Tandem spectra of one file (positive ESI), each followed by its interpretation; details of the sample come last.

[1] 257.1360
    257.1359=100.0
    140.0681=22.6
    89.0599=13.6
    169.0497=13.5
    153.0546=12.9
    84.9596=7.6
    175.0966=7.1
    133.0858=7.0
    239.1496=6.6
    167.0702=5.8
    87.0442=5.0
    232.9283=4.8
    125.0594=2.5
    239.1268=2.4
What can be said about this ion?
Best ion formula, uncertain: C11H22NaO5+. Another ion of the same compound would help confirm this. Elutes at 36 s.

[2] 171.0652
    148.9771=100.0
    125.0597=77.8 <C7H9O2+ (CH2O2 lost)>
    89.0710=50.8
    130.9664=44.5
    81.0700=41.3 <C6H9+ (C2H2O4 lost)>
    95.0491=32.7 <C6H7O+ (C2H4O3 lost)>
    111.0441=31.1 <C6H7O2+ (C2H4O2 lost)>
    111.0804=30.3
    72.0446=26.9
    153.0909=24.7
    97.0648=24.1 <C6H9O+ (C2H2O3 lost)>
    79.0544=22.7 <C6H7+ (C2H4O4 lost)>
    83.0493=22.1 <C5H7O+ (C3H4O3 lost)>
    83.0857=18.5 <C6H11+ (C2O4 lost)>
Identity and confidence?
Likely formula C8H10O4 ([M+H]+, ion C8H11O4+). Estimated probability 0.87. Elutes at 36 s.

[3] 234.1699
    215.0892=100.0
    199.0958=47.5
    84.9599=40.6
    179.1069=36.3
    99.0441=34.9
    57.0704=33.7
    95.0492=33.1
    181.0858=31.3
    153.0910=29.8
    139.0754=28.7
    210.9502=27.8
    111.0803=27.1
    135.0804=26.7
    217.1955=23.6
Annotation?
Best ion formula, uncertain: C11H24NO4+. Elutes at 36 s.

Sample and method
Source: Homo sapiens
Instrument: Q Exactive
Material: oral cavity swab
Time: day 0
Extract: ethanol-water (9:1)
Method: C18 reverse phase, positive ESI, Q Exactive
